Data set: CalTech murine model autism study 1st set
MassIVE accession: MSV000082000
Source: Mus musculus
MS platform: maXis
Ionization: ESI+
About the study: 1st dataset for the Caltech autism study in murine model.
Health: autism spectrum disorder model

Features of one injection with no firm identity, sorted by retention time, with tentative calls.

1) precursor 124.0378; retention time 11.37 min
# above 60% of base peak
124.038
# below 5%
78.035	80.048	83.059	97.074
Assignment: Ion formula probably C6H6NO2+.

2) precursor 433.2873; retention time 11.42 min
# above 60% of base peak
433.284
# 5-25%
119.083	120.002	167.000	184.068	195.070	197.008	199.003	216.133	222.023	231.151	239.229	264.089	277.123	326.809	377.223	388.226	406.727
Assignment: The ion is C28H37N2O2+. A better scan would help confirm this.

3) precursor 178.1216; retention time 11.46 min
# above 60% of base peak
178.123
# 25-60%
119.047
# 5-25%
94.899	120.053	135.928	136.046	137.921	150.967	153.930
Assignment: Ion formula probably C11H16NO+. A better scan would help confirm this.

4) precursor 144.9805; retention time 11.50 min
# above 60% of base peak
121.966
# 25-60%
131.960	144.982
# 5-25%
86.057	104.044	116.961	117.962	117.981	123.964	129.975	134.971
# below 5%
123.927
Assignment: Likely inorganic or metal-containing ion. (p = 0.80)

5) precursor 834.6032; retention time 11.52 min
# above 60% of base peak
184.072 [C5H15NO4P+]
# 25-60%
834.598 [C48H85NO8P+ (precursor)]
# 5-25%
124.999 [C2H6O4P+]	146.981	185.076	651.539	652.543	832.519	832.578
# below 5%
157.107	208.000	575.492	647.537	653.550	773.508	830.581	831.562	831.619
Assignment: Ion C48H85NO8P+, likely [M+H]+ of C48H84NO8P; structure open. Likely class: Glycerophospholipids. (p = 0.75)

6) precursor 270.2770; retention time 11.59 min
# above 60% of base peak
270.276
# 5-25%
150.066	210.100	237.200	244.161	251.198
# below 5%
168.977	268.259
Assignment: Ion formula probably C17H36NO+. A better scan would help confirm this.

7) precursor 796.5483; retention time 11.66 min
# above 60% of base peak
184.073	796.548 [C42H80NNaO9P+ (precursor)]
# 25-60%
613.481	737.467 [C39H71NaO9P+]	794.598
# 5-25%
146.980 [C2H5NaO4P+]	614.482	735.466	738.472	782.563	793.595	794.516
# below 5%
185.073	615.473	735.520	780.558	792.559	792.597
Assignment: Ion formula probably C42H80NNaO9P+. (p = 0.64)

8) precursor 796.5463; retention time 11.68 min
# above 60% of base peak
184.072	796.548 [C42H80NNaO9P+ (precursor)]
# 25-60%
613.479	737.475
# 5-25%
146.980 [C2H5NaO4P+]	185.076	611.469	614.489	735.455	735.536	738.481	739.476 [C39H73NaO9P+]	793.501	794.564	794.602
# below 5%
86.096 [C5H12N+]	124.999	793.560
Assignment: Ion formula probably C42H80NNaO9P+. (p = 0.64)

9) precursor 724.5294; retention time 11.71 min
# above 60% of base peak
361.273	724.529 [C41H75NO7P+ (precursor)]
# 5-25%
121.098	184.073	189.159	199.148 [C15H19+]	203.181	266.281 [C18H36N+]	269.222 [C20H29+]	279.263	280.266	362.275	364.258	365.263 [C22H37O4+]	583.508 [C39H67O3+]	584.515 [C35H71NO3P+]	721.490	721.565
Assignment: Ion formula probably C41H75NO7P+. Likely class: Glycerophospholipids. (p = 0.89)

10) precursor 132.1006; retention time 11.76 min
# above 60% of base peak
86.095 [C5H12N+]	132.102 [C6H14NO2+ (precursor)]
# 5-25%
87.098	111.020	115.962	121.964
# below 5%
79.997	97.012	106.015	115.937
Assignment: Ion C6H14NO2+, likely [M+H]+ of C6H13NO2; structure open. A better scan would help confirm this. (p = 0.92).
Structure candidates for C6H13NO2 [M+H]+, most likely first: Leucine, CC(C)CC(N)C(=O)O, p=0.47 | Isoleucine, CCC(C)C(N)C(=O)O, p=0.06 | something else, p=0.47

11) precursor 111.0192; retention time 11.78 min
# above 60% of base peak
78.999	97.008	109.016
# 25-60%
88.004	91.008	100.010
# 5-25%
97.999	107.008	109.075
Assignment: Ion formula probably C2H8O3P+. A better scan would help confirm this. Some main peaks are unassigned, so the spectrum may be mixed.

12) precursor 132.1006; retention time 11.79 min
# above 60% of base peak
86.095 [C5H12N+]	132.100 [C6H14NO2+ (precursor)]
# 5-25%
78.998	100.016	111.018
# below 5%
87.096	91.902	97.009	115.962	121.961
Assignment: Tentatively Leucine, CC(C)CC(N)C(=O)O or a related isomer (C6H13NO2, [M+H]+). Likely class: Carboxylic acids and derivatives. A better scan would help confirm this. (p = 0.57).
Structure candidates for C6H13NO2 [M+H]+, most likely first: Leucine, CC(C)CC(N)C(=O)O, p=0.57 | Isoleucine, CCC(C)C(N)C(=O)O, p=0.08 | something else, p=0.35

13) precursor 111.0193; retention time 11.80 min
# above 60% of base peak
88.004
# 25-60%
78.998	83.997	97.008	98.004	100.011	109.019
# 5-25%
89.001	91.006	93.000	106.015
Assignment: Ion formula probably C2H8O3P+. A better scan would help confirm this. Some main peaks are unassigned, so the spectrum may be mixed.

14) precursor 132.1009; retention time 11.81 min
# above 60% of base peak
86.096 [C5H12N+]	132.102 [C6H14NO2+ (precursor)]
# 5-25%
93.003	111.019	113.010
# below 5%
87.098	90.052	97.006	111.003	120.022
Assignment: Tentatively Leucine, CC(C)CC(N)C(=O)O or a related isomer (C6H13NO2, [M+H]+). Likely class: Carboxylic acids and derivatives. A better scan would help confirm this. (p = 0.59).
Structure candidates for C6H13NO2 [M+H]+, most likely first: Leucine, CC(C)CC(N)C(=O)O, p=0.59 | Isoleucine, CCC(C)C(N)C(=O)O, p=0.05 | something else, p=0.36

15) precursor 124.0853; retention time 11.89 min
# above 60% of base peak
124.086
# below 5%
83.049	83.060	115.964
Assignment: The ion is C6H10N3+. A better scan would help confirm this.

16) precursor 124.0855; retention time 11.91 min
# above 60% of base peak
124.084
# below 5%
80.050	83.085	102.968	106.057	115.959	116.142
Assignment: Formula: undetermined. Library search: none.

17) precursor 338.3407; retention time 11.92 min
# above 60% of base peak
338.341 [C22H44NO+ (precursor)]
# 5-25%
97.102 [C7H13+]	109.099 [C8H13+]	128.104	321.310 [C22H41O+]
# below 5%
83.086 [C6H11+]	93.073	95.083	97.062	121.101 [C9H13+]	123.118	135.116 [C10H15+]	139.111 [C9H15O+]	141.130	156.139	193.198	282.277 [C18H36NO+]	303.308
Assignment: Ion C22H44NO+, likely [M+H]+ of C22H43NO; structure open. Likely class: Fatty Acyls. (p = 0.91)

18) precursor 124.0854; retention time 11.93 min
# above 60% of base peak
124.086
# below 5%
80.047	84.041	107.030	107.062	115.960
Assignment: The ion is C6H10N3+. A better scan would help confirm this.

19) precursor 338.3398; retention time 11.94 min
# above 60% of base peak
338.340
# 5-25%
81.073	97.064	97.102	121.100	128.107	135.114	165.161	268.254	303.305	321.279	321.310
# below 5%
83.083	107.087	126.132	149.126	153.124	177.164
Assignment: The ion is C22H44NO+.

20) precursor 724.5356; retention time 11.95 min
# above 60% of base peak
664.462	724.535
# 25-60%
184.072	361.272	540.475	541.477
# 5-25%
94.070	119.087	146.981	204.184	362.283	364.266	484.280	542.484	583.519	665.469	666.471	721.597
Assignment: Precursor loses C2H8NO4P to 583.519. Formula: undetermined. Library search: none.

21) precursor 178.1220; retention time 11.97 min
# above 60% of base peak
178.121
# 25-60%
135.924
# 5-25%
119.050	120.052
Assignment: The ion is C11H16NO+. A better scan would help confirm this.

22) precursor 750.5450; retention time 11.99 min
# above 60% of base peak
184.071 [C5H15NO4P+]	361.271 [C23H37O3+]	750.540 [C43H77NO7P+ (precursor)]
# 25-60%
146.979	387.294	390.277	747.562
# 5-25%
203.180	364.261	441.235 [C23H38O6P+]	571.472 [C37H63O4+]	605.534	606.545	609.528	610.525 [C37H73NO3P+]	695.462	747.514	748.615
Assignment: Ion formula probably C43H77NO7P+. (p = 0.75)

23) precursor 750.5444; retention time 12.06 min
# above 60% of base peak
184.073	361.274	750.542 [C43H77NO7P+ (precursor)]
# 5-25%
97.103	146.980	185.078	203.182	387.290	390.279	484.278 [C25H43NO6P+]	571.480	605.554	606.550	609.521 [C41H69O3+]	746.575	747.524	747.587	748.587
Assignment: Ion formula probably C43H77NO7P+. (p = 0.65)

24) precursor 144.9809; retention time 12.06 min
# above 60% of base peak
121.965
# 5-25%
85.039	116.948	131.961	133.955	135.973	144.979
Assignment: Ion formula probably C2H7ClO3P+. A better scan would help confirm this. Some main peaks are unassigned, so the spectrum may be mixed.

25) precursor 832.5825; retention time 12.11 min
# above 60% of base peak
832.583 [C48H83NO8P+ (precursor)]
# 25-60%
146.980	184.071 [C5H15NO4P+]	649.520 [C43H69O4+]	830.565
# 5-25%
185.075	208.004	627.540	628.538	647.502	648.506	650.517 [C39H73NO4P+]	651.526	771.490	772.505	773.508 [C45H74O8P+]	774.522	829.603
Assignment: Ion C48H83NO8P+, likely [M+H]+ of C48H82NO8P; structure open. A better scan would help confirm this. (p = 0.85)
